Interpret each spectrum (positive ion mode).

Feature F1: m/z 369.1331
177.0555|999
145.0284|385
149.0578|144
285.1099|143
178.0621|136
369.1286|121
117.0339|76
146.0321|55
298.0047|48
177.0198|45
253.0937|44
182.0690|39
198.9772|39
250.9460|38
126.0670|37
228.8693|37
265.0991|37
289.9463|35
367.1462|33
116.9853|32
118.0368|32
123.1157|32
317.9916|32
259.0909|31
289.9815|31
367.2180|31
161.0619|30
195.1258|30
The ion is C21H21O6+. A better scan would help confirm this. Retention 4.1 min.

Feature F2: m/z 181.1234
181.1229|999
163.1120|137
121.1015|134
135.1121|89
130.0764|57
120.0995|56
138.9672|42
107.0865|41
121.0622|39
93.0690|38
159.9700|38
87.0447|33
[M+H]+ of C11H16O2; best candidate, uncertain: Dihydroactinidiolide, CC1(C)CCCC2(C)OC(=O)C=C12. Confidence 0.53. Retention 4.1 min.
Fragment ions: 87.0447 C4H7O2+; 93.0690 C7H9+; 121.1015 C9H13+; 130.0764 C10H10+•; 163.1120 C11H15O+; 181.1229 precursor
Possible structures for C11H16O2 [M+H]+ (probability): Dihydroactinidiolide, CC1(C)CCCC2(C)OC(=O)C=C12 0.53; 6-hydroxy-7,7-dimethyl-3,4,5,6-tetrahydro-2H-inden-1-one, CC1(C)C2=C(CCC2=O)CCC1O 0.06; CC(=O)C1=CCC2(C)CCCC12O 0.04; none of these 0.37

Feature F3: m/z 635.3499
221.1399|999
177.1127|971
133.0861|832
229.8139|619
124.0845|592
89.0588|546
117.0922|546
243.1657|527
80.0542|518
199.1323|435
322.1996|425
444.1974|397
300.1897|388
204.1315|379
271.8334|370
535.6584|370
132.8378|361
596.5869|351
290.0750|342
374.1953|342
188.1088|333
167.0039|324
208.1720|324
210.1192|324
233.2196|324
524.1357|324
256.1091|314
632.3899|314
By mass alone: 89.0588 C4H9O2+. No confident formula. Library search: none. Retention 4.2 min.

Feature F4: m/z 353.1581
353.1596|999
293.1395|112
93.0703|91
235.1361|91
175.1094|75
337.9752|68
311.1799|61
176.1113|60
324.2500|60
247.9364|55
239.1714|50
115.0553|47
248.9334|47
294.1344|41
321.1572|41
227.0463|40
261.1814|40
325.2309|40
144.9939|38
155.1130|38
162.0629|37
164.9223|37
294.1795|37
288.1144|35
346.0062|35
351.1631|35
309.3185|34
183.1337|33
By mass alone: 93.0703 C7H9+. No confident formula. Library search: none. Retention 4.2 min.

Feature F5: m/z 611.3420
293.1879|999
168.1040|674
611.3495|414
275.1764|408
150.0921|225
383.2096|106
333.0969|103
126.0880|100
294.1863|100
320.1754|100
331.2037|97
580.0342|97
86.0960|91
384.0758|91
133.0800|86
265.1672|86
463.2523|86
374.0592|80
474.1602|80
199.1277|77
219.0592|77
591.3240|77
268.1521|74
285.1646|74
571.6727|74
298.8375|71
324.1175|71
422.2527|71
Ion C33H47N4O7+, likely [M+H]+ of C33H46N4O7; structure open. A better scan would help confirm this. Confidence 0.77. Retention 4.2 min.
Fragment ions: 86.0960 C5H12N+; 275.1764 C16H23N2O2+; 294.1863 C20H24NO+; 320.1754 C20H22N3O+; 324.1175 C14H18N3O6+; 331.2037 C24H27O+; 383.2096 C23H29NO4+•; 422.2527 C23H36NO6+; 463.2523 C23H35N4O6+; 611.3495 precursor

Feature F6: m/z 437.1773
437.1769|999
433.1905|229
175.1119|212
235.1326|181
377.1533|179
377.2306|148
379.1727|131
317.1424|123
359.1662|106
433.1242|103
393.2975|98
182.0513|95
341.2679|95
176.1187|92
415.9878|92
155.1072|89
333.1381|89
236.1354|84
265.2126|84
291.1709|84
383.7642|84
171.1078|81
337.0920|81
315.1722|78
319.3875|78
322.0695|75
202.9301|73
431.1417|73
Tentative composition C20H30NaO9+. A better scan would help confirm this. Retention 4.3 min.

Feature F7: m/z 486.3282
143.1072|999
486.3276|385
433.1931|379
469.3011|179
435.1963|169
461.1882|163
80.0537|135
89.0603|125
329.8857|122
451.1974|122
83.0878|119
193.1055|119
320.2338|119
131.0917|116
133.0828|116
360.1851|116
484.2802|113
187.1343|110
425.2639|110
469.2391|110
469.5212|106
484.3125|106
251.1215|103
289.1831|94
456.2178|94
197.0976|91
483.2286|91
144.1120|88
Tentative composition C22H48NO10+. A better scan would help confirm this. Retention 4.3 min.

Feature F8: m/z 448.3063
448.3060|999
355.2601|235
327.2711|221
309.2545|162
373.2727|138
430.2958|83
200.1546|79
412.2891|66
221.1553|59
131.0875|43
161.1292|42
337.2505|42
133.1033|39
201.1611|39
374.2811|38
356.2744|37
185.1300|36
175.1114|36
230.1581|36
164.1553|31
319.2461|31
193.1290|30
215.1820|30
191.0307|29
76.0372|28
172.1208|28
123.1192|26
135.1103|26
The ion is C26H42NO5+. Retention 4.3 min.

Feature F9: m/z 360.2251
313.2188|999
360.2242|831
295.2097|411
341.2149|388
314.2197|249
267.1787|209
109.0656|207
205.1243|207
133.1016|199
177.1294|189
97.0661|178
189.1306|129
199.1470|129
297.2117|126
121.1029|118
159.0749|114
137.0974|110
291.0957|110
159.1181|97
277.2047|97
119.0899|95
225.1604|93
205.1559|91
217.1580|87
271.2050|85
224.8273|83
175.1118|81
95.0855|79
By mass alone: 109.0656 C7H9O+, 95.0855 C7H11+. No confident formula. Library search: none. Retention 4.3 min.

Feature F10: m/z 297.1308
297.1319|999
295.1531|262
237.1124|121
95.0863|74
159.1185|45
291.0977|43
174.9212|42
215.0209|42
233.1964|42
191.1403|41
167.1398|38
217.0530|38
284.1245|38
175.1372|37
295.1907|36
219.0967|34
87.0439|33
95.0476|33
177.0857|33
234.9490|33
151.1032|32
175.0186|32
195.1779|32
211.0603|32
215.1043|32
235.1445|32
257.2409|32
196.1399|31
The ion is C13H22NaO6+. A better scan would help confirm this. Retention 4.3 min.

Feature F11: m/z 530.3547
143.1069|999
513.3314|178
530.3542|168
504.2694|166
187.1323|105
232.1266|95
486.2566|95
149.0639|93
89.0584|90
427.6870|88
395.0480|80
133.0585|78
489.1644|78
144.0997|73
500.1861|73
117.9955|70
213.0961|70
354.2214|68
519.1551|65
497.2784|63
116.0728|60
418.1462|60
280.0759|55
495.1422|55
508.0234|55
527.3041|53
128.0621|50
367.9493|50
[M+NH4]+ of C24H48O11; best candidate, uncertain: CCCCCC(=O)OCCOCCOCCOCCOCCOCCOCCOCCOCCO. A better scan would help confirm this. Confidence 0.63. Retention 4.3 min.
Fragment ions: 143.1069 C8H15O2+; 187.1323 C10H19O3+; 213.0961 C7H17O7+; 530.3542 precursor
Possible structures for C24H48O11 [M+NH4]+ (probability): CCCCCC(=O)OCCOCCOCCOCCOCCOCCOCCOCCOCCO 0.63; none of these 0.37

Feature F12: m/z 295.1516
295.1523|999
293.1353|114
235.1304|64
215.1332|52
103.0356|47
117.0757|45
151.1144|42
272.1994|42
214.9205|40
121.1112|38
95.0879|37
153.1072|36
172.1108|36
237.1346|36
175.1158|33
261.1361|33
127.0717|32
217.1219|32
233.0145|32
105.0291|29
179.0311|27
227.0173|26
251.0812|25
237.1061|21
Tentative composition C14H24NaO5+. A better scan would help confirm this. Retention 4.3 min.

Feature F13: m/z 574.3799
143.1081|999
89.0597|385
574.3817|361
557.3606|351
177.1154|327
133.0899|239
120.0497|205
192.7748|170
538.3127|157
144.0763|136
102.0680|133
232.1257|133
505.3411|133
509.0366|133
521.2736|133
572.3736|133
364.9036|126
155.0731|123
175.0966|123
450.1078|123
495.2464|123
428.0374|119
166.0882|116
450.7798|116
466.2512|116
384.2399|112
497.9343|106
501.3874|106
The ion is C26H56NO12+. A better scan would help confirm this. Retention 4.3 min.

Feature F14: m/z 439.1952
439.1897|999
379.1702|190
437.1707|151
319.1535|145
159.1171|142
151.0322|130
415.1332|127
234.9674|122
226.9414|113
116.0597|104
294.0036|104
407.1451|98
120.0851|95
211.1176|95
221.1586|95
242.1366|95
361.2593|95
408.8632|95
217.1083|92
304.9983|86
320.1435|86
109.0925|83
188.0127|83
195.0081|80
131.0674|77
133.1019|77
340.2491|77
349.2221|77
Tentative composition C20H32NaO9+. A better scan would help confirm this. Retention 4.3 min.

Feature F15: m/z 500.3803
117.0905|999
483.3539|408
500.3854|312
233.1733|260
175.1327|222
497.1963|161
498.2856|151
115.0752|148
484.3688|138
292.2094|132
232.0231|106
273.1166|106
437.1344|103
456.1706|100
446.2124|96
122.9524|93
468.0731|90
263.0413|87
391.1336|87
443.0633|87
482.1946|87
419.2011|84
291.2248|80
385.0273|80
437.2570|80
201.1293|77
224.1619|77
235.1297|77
[M+NH4]+ of C24H50O9; best candidate, uncertain: PPG (8), CC(O)COC(C)COC(C)COC(C)COC(C)COC(C)COC(C)COC(C)CO. Confidence 0.52. Retention 4.4 min.
Fragment ions: 115.0752 C6H11O2+; 117.0905 C6H13O2+; 175.1327 C9H19O3+; 233.1733 C12H25O4+; 273.1166 C9H21O9+; 483.3539 C24H51O9+
Possible structures for C24H50O9 [M+NH4]+ (probability): PPG (8), CC(O)COC(C)COC(C)COC(C)COC(C)COC(C)COC(C)COC(C)CO 0.52; none of these 0.48

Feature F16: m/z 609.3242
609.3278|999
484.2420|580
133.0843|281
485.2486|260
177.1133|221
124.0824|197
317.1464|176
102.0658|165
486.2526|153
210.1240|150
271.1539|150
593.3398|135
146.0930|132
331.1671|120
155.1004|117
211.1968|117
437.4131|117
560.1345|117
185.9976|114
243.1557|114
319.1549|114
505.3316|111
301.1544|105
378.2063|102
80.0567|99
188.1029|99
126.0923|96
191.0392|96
Ion C33H45N4O7+, likely [M+H]+ of C33H44N4O7; structure open. A better scan would help confirm this. Confidence 0.73. Retention 4.4 min.
Fragment ions: 102.0658 C3H8N3O+; 146.0930 C5H12N3O2+; 188.1029 C7H14N3O3+; 210.1240 C10H16N3O2+; 301.1544 C17H21N2O3+; 378.2063 C24H28NO3+; 484.2420 C26H34N3O6+; 485.2486 C26H35N3O6+•; 486.2526 C30H34N2O4+•; 505.3316 C31H43N3O3+•; 609.3278 precursor

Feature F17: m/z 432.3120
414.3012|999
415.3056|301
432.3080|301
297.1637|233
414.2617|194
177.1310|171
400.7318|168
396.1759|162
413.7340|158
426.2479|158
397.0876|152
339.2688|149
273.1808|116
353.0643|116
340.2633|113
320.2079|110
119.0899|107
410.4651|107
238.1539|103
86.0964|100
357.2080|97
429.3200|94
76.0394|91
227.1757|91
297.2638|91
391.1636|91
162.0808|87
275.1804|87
The ion is C26H42NO4+. Retention 4.4 min.

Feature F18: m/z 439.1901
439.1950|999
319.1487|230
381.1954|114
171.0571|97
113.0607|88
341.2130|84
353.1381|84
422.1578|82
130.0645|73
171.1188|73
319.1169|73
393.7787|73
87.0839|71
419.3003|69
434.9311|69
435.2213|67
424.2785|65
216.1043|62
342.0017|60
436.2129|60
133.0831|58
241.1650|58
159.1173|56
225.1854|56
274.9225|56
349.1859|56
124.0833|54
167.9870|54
Precursor loses H3PO4 to 341.2130. By mass alone: 159.1173 C12H15+, 130.0645 C9H8N+. No confident formula. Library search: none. Retention 4.6 min.

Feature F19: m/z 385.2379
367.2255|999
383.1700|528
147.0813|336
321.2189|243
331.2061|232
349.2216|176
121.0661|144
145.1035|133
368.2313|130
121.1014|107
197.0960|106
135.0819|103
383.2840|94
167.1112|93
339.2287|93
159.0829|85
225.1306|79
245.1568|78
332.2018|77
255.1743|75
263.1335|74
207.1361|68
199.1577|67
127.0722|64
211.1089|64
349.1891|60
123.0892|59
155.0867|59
The ion is C24H33O4+. A better scan would help confirm this. Confidence 0.97. Retention 4.6 min.
Fragment ions: 121.1014 C9H13+; 197.0960 C14H13O+; 255.1743 C18H23O+; 321.2189 C23H29O+; 331.2061 C24H27O+; 367.2255 C24H31O3+

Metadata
Sample origin: Homo sapiens
Mass spectrometer: maXis
Study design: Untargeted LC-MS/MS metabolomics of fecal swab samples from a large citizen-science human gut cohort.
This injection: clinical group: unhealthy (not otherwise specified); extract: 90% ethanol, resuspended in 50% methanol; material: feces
Study: AmericanGut3K dataset
